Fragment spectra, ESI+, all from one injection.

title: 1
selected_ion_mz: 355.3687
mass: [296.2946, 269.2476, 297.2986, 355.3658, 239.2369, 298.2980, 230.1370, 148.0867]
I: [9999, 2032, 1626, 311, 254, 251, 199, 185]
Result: [M]+ of C22H47N2O; a weak lead is 3-(hexadecanoylamino)propyl-trimethylazanium, CCCCCCCCCCCCCCCC(=O)NCCC[N+](C)(C)C or something close to it. Estimated probability 0.51. tR 468 s.
Peaks: m/z 355.3658 precursor; m/z 296.2946 C19H38NO+ loss of C3H9N
Candidates for C22H47N2O [M]+, with the chance of each: 3-(hexadecanoylamino)propyl-trimethylazanium, CCCCCCCCCCCCCCCC(=O)NCCC[N+](C)(C)C (51%); other (49%)

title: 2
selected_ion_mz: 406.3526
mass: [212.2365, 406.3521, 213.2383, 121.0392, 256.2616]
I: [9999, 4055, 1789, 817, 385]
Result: [M+H]+ of C22H47NO5; a weak lead is CCCCCCCCCCCCN(CCO)CCOCCOCCOCCO or something close to it. A better scan would help confirm this. Estimated probability 0.65. tR 393 s.
Peaks: m/z 406.3521 precursor; m/z 212.2365 C14H30N+ loss of C8H18O5
Candidates for C22H47NO5 [M+H]+, with the chance of each: CCCCCCCCCCCCN(CCO)CCOCCOCCOCCO (65%); other (35%)

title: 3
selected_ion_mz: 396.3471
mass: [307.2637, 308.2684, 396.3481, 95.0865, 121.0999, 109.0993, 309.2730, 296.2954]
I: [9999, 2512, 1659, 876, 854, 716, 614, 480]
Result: Tentative composition C24H46NO3+. Estimated probability 0.63. tR 480 s.
Peaks: m/z 396.3481 precursor; m/z 307.2637 C20H35O2+ loss of C4H11NO; m/z 296.2954 C19H38NO+ loss of C5H8O2; m/z 121.0999 C9H13+; m/z 109.0993 C8H13+; m/z 95.0865 C7H11+
Candidates for C24H46NO3 [M]+, with the chance of each: CCCCCC=CCC=CCCCCCCCC(=O)OCC[N+](C)(C)CCO (in silico) (16%); other (84%)

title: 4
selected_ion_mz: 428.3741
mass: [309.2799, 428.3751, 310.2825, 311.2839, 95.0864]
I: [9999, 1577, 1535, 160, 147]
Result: [M]+ of C25H50NO4; a weak lead is CCCCCCCCC=CCCCCCCCC(=O)OCC[N+](C)(CCO)CCO or something close to it. Estimated probability 0.59. tR 494 s.
Peaks: m/z 428.3751 precursor; m/z 309.2799 C20H37O2+ loss of C5H13NO2
Candidates for C25H50NO4 [M]+, with the chance of each: CCCCCCCCC=CCCCCCCCC(=O)OCC[N+](C)(CCO)CCO (59%); other (41%)

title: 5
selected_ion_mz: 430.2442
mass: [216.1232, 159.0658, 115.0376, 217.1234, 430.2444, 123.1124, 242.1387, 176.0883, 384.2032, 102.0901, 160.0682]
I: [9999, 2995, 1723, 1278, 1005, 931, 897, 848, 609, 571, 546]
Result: [M+H]+ of C21H35NO8, probably COC(=O)CCC(=O)OCCN1C(C)(C)CC(OC(=O)CCC(=O)OC)CC1(C)C. Estimated probability 0.78. tR 246 s.
Peaks: m/z 430.2444 precursor; m/z 384.2032 C19H30NO7+ loss of C2H6O; m/z 242.1387 C12H20NO4+ loss of C9H16O4; m/z 217.1234 C14H17O2+; m/z 216.1232 C10H18NO4+; m/z 159.0658 C7H11O4+ from *CCOC(=O)CCC(=O)OC; m/z 115.0376 C5H7O3+ from *C(=O)CCC(=O)OC; m/z 102.0901 C5H12NO+
Candidates for C21H35NO8 [M+H]+, with the chance of each: COC(=O)CCC(=O)OCCN1C(C)(C)CC(OC(=O)CCC(=O)OC)CC1(C)C (78%); other (22%)

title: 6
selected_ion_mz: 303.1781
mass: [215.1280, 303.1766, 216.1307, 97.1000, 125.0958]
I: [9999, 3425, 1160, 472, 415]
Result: [M+H]+ of C15H26O6; best candidate, uncertain: Tributyrin (C4:0), CCCC(=O)OCC(COC(=O)CCC)OC(=O)CCC. A better scan would help confirm this. Estimated probability 0.54. tR 223 s.
Peaks: m/z 303.1766 precursor; m/z 215.1280 C11H19O4+ loss of C4H8O2; m/z 125.0958 C8H13O+ loss of C7H14O5; m/z 97.1000 C7H13+
Candidates for C15H26O6 [M+H]+, with the chance of each: Tributyrin (C4:0), CCCC(=O)OCC(COC(=O)CCC)OC(=O)CCC (54%); 2,3-bis(2-methylpropanoyloxy)propyl 2-methylpropanoate, CC(C)C(=O)OCC(COC(=O)C(C)C)OC(=O)C(C)C (14%); other (32%)

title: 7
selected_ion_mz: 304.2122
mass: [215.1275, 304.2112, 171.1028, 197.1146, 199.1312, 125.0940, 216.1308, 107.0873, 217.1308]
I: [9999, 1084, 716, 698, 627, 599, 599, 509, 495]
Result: Ion C15H30NO5+, likely [M]+ of C15H30NO5; structure open. Estimated probability 0.78. tR 224 s.
Peaks: m/z 304.2112 precursor; m/z 215.1275 C11H19O4+ loss of C4H11NO; m/z 199.1312 C11H19O3+ loss of C4H11NO2; m/z 171.1028 C9H15O3+ loss of C6H15NO2; m/z 107.0873 C8H11+ loss of C7H19NO5
Candidates for C15H30NO5 [M]+, with the chance of each: C[N+](C)(CCO)CCOC(=O)CCCCCCCC(=O)O (in silico) (18%); other (82%)

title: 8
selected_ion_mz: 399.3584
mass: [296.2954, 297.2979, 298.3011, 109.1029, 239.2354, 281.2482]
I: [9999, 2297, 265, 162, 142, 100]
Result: [M+H]+ of C23H46N2O3; probably pendecamaine, CCCCCCCCCCCCCCCC(=O)NCCC[N+](C)(C)CC(=O)[O-] or a near isomer. Estimated probability 0.80. tR 465 s.
Peaks: m/z 296.2954 C19H38NO+ loss of C4H9NO2
Candidates for C23H46N2O3 [M+H]+, with the chance of each: pendecamaine, CCCCCCCCCCCCCCCC(=O)NCCC[N+](C)(C)CC(=O)[O-] (80%); other (20%)

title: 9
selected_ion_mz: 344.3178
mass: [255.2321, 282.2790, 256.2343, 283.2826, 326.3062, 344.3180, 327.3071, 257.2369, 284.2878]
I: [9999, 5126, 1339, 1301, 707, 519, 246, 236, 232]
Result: Tentative composition C20H42NO3+. Estimated probability 0.74. tR 451 s.
Peaks: m/z 344.3180 precursor; m/z 326.3062 C20H40NO2+ loss of H2O; m/z 282.2790 C18H36NO+ loss of C2H6O2; m/z 255.2321 C16H31O2+ loss of C4H11NO

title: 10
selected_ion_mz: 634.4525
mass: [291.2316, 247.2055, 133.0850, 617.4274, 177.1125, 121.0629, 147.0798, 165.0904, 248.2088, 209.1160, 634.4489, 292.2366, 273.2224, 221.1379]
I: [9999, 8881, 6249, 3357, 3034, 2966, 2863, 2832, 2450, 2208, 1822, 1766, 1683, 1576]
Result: [M+NH4]+ of C33H60O10; best candidate, uncertain: Nonoxynol-9, CCCCCCCCCc1ccc(OCCOCCOCCOCCOCCOCCOCCOCCOCCO)cc1. Estimated probability 0.53. tR 503 s.
Peaks: m/z 634.4489 precursor; m/z 617.4274 C33H61O10+ loss of NH3; m/z 291.2316 C19H31O2+; m/z 273.2224 C19H29O+; m/z 247.2055 C17H27O+; m/z 221.1379 C10H21O5+; m/z 209.1160 C12H17O3+; m/z 177.1125 C8H17O4+; m/z 165.0904 C10H13O2+; m/z 147.0798 C10H11O+; m/z 133.0850 C6H13O3+; m/z 121.0629 C8H9O+
Candidates for C33H60O10 [M+NH4]+, with the chance of each: Nonoxynol-9, CCCCCCCCCc1ccc(OCCOCCOCCOCCOCCOCCOCCOCCOCCO)cc1 (53%); CCC(C)CCC(CC)c1ccc(OCCOCCOCCOCCOCCOCCOCCOCCOCCO)cc1 (7%); CCC(C)CC(C)(CC)c1ccc(OCCOCCOCCOCCOCCOCCOCCOCCOCCO)cc1 (6%); CCCCCCC(C)(C)c1ccc(OCCOCCOCCOCCOCCOCCOCCOCCOCCO)cc1 (5%); other (29%)

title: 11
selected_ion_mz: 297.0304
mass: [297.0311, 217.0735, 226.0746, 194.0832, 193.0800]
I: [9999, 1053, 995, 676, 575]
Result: [M+Na]+ of C13H10N2O3S, probably Ensulizole, O=S(=O)(O)c1ccc2nc(-c3ccccc3)[nH]c2c1. A better scan would help confirm this. Estimated probability 0.76. tR 181 s.
Peaks: m/z 297.0311 precursor; m/z 217.0735 C13H10N2Na+ loss of SO3
Candidates for C13H10N2O3S [M+Na]+, with the chance of each: Ensulizole, O=S(=O)(O)c1ccc2nc(-c3ccccc3)[nH]c2c1 (76%); other (24%)

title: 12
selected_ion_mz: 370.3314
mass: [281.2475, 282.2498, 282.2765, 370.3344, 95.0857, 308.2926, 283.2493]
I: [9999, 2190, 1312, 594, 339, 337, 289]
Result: Ion C22H44NO3+, likely [M]+ of C22H44NO3; structure open. Estimated probability 0.81. tR 465 s.
Peaks: m/z 370.3344 precursor; m/z 282.2765 C18H36NO+ loss of C4H8O2; m/z 281.2475 C18H33O2+ loss of C4H11NO
Candidates for C22H44NO3 [M]+, with the chance of each: CCCCCCC=CCCCCCCCC(=O)OCC[N+](C)(C)CCO (in silico) (19%); other (81%)

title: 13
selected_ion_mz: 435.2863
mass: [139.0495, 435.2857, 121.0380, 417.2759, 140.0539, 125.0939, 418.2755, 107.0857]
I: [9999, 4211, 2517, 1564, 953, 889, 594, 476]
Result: Ion C24H39N2O5+, likely [M+H]+ of C24H38N2O5; structure open. Estimated probability 0.83. tR 382 s.
Peaks: m/z 435.2857 precursor; m/z 417.2759 C24H37N2O4+ loss of H2O; m/z 139.0495 C6H7N2O2+; m/z 121.0380 C6H5N2O+; m/z 107.0857 C8H11+
Candidates for C24H38N2O5 [M+H]+, with the chance of each: O=C(O)CCCCCCCCCCCCCCCCC(=O)Nc1ncccc1C(=O)O (in silico) (11%); other (89%)

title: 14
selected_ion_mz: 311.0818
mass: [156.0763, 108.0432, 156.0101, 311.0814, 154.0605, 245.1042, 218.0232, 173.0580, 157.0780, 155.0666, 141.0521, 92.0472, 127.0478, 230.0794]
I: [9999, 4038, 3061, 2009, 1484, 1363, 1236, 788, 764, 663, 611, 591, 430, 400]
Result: [M+H]+ of C12H14N4O4S, probably Sulfadimethoxine, COc1cc(NS(=O)(=O)c2ccc(N)cc2)nc(OC)n1. Estimated probability 0.78. tR 284 s.
Peaks: m/z 311.0814 precursor; m/z 245.1042 C12H13N4O2+ loss of H2O2S; m/z 218.0232 C6H8N3O4S+ from *S(=O)(=O)Nc1cc(OC)nc(OC)n1; m/z 156.0763 C6H10N3O2+ from *Nc1cc(OC)nc(OC)n1; m/z 156.0101 C6H6NO2S+ from *S(=O)(=O)c1ccc(N)cc1; m/z 154.0605 C6H8N3O2+ from *Nc1cc(OC)nc(OC)n1; m/z 108.0432 C6H6NO+
Candidates for C12H14N4O4S [M+H]+, with the chance of each: Sulfadimethoxine, COc1cc(NS(=O)(=O)c2ccc(N)cc2)nc(OC)n1 (78%); sulphamoprine, COc1cc(OC)nc(NS(=O)(=O)c2ccc(N)cc2)n1 (9%); Sulfadoxine, COc1ncnc(NS(=O)(=O)c2ccc(N)cc2)c1OC (5%); other (8%)

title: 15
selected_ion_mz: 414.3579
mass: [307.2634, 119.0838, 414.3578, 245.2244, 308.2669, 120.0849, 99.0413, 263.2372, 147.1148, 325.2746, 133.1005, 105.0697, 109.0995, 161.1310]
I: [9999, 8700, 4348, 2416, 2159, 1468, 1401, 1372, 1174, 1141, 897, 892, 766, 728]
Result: Tentative composition C24H48NO4+. Some main peaks are unassigned, so the spectrum may be mixed. tR 414 s.

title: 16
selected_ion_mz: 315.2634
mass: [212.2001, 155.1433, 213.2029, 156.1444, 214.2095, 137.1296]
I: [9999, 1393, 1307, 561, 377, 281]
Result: [M+H]+ of C17H34N2O3; best candidate, uncertain: 2-[3-(decanoylamino)propyl-dimethylazaniumyl]acetate, CCCCCCCCCC(=O)NCCC[N+](C)(C)CC(=O)[O-]. Estimated probability 0.54. tR 324 s.
Peaks: m/z 212.2001 C13H26NO+ loss of C4H9NO2; m/z 155.1433 C10H19O+ loss of C7H16N2O2
Candidates for C17H34N2O3 [M+H]+, with the chance of each: 2-[3-(decanoylamino)propyl-dimethylazaniumyl]acetate, CCCCCCCCCC(=O)NCCC[N+](C)(C)CC(=O)[O-] (54%); other (46%)

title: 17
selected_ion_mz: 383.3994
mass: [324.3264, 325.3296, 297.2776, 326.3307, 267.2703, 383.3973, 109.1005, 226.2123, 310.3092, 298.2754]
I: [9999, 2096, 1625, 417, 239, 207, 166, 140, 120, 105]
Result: [M]+ of C24H51N2O; a weak lead is trimethyl-[3-(octadecanoylamino)propyl]azanium, CCCCCCCCCCCCCCCCCC(=O)NCCC[N+](C)(C)C or something close to it. Likely class: Fatty Acyls. Estimated probability 0.51. tR 512 s.
Peaks: m/z 383.3973 precursor; m/z 324.3264 C21H42NO+ loss of C3H9N
Candidates for C24H51N2O [M]+, with the chance of each: trimethyl-[3-(octadecanoylamino)propyl]azanium, CCCCCCCCCCCCCCCCCC(=O)NCCC[N+](C)(C)C (42%); trimethyl-[2-[methyl(octadecanoyl)amino]ethyl]azanium, CCCCCCCCCCCCCCCCCC(=O)N(C)CC[N+](C)(C)C (4%); other (54%)

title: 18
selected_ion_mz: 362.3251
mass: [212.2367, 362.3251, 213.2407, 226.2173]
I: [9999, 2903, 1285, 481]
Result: [M+H]+ of C20H43NO4; probably 2-[2-[2-[2-(dodecylamino)ethoxy]ethoxy]ethoxy]ethanol, CCCCCCCCCCCCNCCOCCOCCOCCO or a near isomer. Estimated probability 0.78. tR 390 s.
Peaks: m/z 362.3251 precursor; m/z 212.2367 C14H30N+ loss of C6H14O4
Candidates for C20H43NO4 [M+H]+, with the chance of each: 2-[2-[2-[2-(dodecylamino)ethoxy]ethoxy]ethoxy]ethanol, CCCCCCCCCCCCNCCOCCOCCOCCO (78%); other (22%)

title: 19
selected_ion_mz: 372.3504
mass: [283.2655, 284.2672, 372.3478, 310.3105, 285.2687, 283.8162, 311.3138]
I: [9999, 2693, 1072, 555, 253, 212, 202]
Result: [M]+ of C22H46NO3; a weak lead is 2-hexadecanoyloxyethyl-(2-hydroxyethyl)-dimethylazanium, CCCCCCCCCCCCCCCC(=O)OCC[N+](C)(C)CCO or something close to it. Estimated probability 0.63. tR 495 s.
Peaks: m/z 372.3478 precursor; m/z 310.3105 C20H40NO+ loss of C2H6O2; m/z 283.2655 C18H35O2+ loss of C4H11NO
Candidates for C22H46NO3 [M]+, with the chance of each: 2-hexadecanoyloxyethyl-(2-hydroxyethyl)-dimethylazanium, CCCCCCCCCCCCCCCC(=O)OCC[N+](C)(C)CCO (63%); other (37%)

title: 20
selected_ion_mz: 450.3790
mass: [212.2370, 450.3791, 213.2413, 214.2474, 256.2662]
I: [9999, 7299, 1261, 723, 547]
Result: [M+H]+ of C24H51NO6; a weak lead is CCCCCCCCCCCCN(CCOCCOCCO)CCOCCOCCO or something close to it. A better scan would help confirm this. Estimated probability 0.62. tR 394 s.
Peaks: m/z 450.3791 precursor; m/z 256.2662 C16H34NO+ loss of C8H18O5; m/z 212.2370 C14H30N+
Candidates for C24H51NO6 [M+H]+, with the chance of each: CCCCCCCCCCCCN(CCOCCOCCO)CCOCCOCCO (62%); other (38%)

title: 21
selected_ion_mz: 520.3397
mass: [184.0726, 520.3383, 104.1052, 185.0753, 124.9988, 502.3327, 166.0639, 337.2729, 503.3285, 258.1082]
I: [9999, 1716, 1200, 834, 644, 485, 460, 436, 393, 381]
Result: Ion C26H51NO7P+, likely [M+H]+ of C26H50NO7P; structure open. Likely class: Glycerophospholipids. Estimated probability 0.98. tR 451 s.
Peaks: m/z 520.3383 precursor; m/z 502.3327 C26H49NO6P+ loss of H2O; m/z 337.2729 C21H37O3+ loss of C5H14NO4P; m/z 184.0726 C5H15NO4P+; m/z 124.9988 C2H6O4P+; m/z 104.1052 C5H14NO+

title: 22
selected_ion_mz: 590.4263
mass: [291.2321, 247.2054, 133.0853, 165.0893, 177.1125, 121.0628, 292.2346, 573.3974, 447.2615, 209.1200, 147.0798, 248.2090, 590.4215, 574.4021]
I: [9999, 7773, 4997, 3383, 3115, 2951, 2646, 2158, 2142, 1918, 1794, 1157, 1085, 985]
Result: [M+NH4]+ of C31H56O9; a weak lead is CCCCCCCCCc1ccc(OCCOCCOCCOCCOCCOCCOCCOCCO)cc1 or something close to it. Estimated probability 0.52. tR 505 s.
Peaks: m/z 590.4215 precursor; m/z 573.3974 C31H57O9+ loss of NH3; m/z 447.2615 C22H39O9+ loss of C9H21N; m/z 291.2321 C19H31O2+; m/z 247.2054 C17H27O+; m/z 165.0893 C10H13O2+; m/z 147.0798 C10H11O+; m/z 121.0628 C8H9O+
Candidates for C31H56O9 [M+NH4]+, with the chance of each: CCCCCCC(C)(C)c1ccc(OCCOCCOCCOCCOCCOCCOCCOCCO)cc1 (19%); CCCCCCCCCc1ccc(OCCOCCOCCOCCOCCOCCOCCOCCO)cc1 (19%); other (62%)

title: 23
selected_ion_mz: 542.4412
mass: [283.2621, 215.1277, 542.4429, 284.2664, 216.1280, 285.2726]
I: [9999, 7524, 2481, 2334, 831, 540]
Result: Tentative composition C31H60NO6+. Estimated probability 0.67. tR 531 s.
Peaks: m/z 542.4429 precursor; m/z 283.2621 C18H35O2+; m/z 215.1277 C11H19O4+
Candidates for C31H60NO6 [M]+, with the chance of each: CCCCCCCCCCCCCCCC(=O)OCC[N+](C)(C)CCOC(=O)CCCCCCCC(=O)O (in silico) (15%); other (85%)

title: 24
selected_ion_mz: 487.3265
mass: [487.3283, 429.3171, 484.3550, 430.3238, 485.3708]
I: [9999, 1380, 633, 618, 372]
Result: [M+Na]+ of C24H48O8; probably 3,6,9,12,15,18-Hexaoxatriacontanoic acid, CCCCCCCCCCCCOCCOCCOCCOCCOCCOCC(=O)O or a near isomer. A better scan would help confirm this. Estimated probability 0.70. tR 524 s.
Candidates for C24H48O8 [M+Na]+, with the chance of each: 3,6,9,12,15,18-Hexaoxatriacontanoic acid, CCCCCCCCCCCCOCCOCCOCCOCCOCCOCC(=O)O (70%); other (30%)

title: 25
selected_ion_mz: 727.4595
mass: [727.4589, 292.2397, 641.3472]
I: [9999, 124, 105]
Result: [M+Na]+ of C37H68O12; best candidate, uncertain: CCCCCCCCCc1ccc(OCCOCCOCCOCCOCCOCCOCCOCCOCCOCCOCCO)cc1. Another ion of the same compound would help confirm this. Estimated probability 0.63. tR 500 s.
Peaks: m/z 727.4589 precursor; m/z 641.3472 C31H54NaO12+ loss of C6H14

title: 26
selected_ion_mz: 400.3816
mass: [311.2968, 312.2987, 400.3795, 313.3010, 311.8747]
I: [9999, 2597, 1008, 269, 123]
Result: [M]+ of C24H50NO3; a weak lead is 2-hydroxyethyl-dimethyl-(2-octadecanoyloxyethyl)azanium, CCCCCCCCCCCCCCCCCC(=O)OCC[N+](C)(C)CCO or something close to it. Estimated probability 0.59. tR 544 s.
Peaks: m/z 400.3795 precursor; m/z 311.2968 C20H39O2+ loss of C4H11NO
Candidates for C24H50NO3 [M]+, with the chance of each: 2-hydroxyethyl-dimethyl-(2-octadecanoyloxyethyl)azanium, CCCCCCCCCCCCCCCCCC(=O)OCC[N+](C)(C)CCO (59%); other (41%)

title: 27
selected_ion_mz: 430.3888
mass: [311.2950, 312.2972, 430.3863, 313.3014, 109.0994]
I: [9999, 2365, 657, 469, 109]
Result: [M]+ of C25H52NO4; a weak lead is bis(2-hydroxyethyl)-methyl-(2-octadecanoyloxyethyl)azanium, CCCCCCCCCCCCCCCCCC(=O)OCC[N+](C)(CCO)CCO or something close to it. Estimated probability 0.62. tR 530 s.
Peaks: m/z 430.3863 precursor; m/z 311.2950 C20H39O2+ loss of C5H13NO2
Candidates, with the chance of each: bis(2-hydroxyethyl)-methyl-(2-octadecanoyloxyethyl)azanium, CCCCCCCCCCCCCCCCCC(=O)OCC[N+](C)(CCO)CCO as [M]+ (62%); 2-(2-prop-2-enoxyethoxy)ethyl octadecanoate, C=CCOCCOCCOC(=O)CCCCCCCCCCCCCCCCC as [M+NH4]+ (4%); 2-[2-[2-(methylamino)ethoxy]ethoxy]ethyl octadecanoate, CCCCCCCCCCCCCCCCCC(=O)OCCOCCOCCNC as [M+H]+ (3%); other (31%)

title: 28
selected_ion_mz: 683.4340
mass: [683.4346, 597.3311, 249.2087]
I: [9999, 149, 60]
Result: [M+H]+ of C37H62O11, probably Dereplicator Identification - 26-deoxylaidlomycin, CCC(=O)OC(C(C)C(=O)O)C(C)C1OC2(CCC(C)(C3CCC(C)(C4OC(C5OC(C)(O)C(C)CC5C)CC4C)O3)O2)CC(O)C1C. A better scan would help confirm this. Estimated probability 0.75. tR 502 s.
Peaks: m/z 683.4346 precursor; m/z 597.3311 C31H49O11+ loss of C6H14; m/z 249.2087 C13H29O4+
Candidates for C37H62O11 [M+H]+, with the chance of each: Dereplicator Identification - 26-deoxylaidlomycin, CCC(=O)OC(C(C)C(=O)O)C(C)C1OC2(CCC(C)(C3CCC(C)(C4OC(C5OC(C)(O)C(C)CC5C)CC4C)O3)O2)CC(O)C1C (75%); other (25%)

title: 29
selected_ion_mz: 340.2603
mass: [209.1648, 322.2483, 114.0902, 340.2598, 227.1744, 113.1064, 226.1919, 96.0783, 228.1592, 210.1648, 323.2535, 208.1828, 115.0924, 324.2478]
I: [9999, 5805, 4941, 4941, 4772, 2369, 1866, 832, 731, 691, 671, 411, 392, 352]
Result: [M+H]+ of C18H33N3O3; best candidate, uncertain: O=C1CCCCCNC(=O)CCCCCNC(=O)CCCCCN1. Estimated probability 0.61. tR 209 s.
Peaks: m/z 340.2598 precursor; m/z 322.2483 C18H32N3O2+ loss of H2O; m/z 228.1592 C12H22NO3+ loss of C6H12N2; m/z 227.1744 C12H23N2O2+ loss of C6H11NO; m/z 226.1919 C12H24N3O+ loss of C6H10O2; m/z 209.1648 C12H21N2O+ loss of C6H13NO2; m/z 114.0902 C6H12NO+; m/z 113.1064 C6H13N2+
Candidates for C18H33N3O3 [M+H]+, with the chance of each: O=C1CCCCCNC(=O)CCCCCNC(=O)CCCCCN1 (61%); other (39%)

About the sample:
Species named by the depositors: Homo sapiens
Acquired on: maXis
Sample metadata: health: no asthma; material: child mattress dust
Title: Mattress Dust
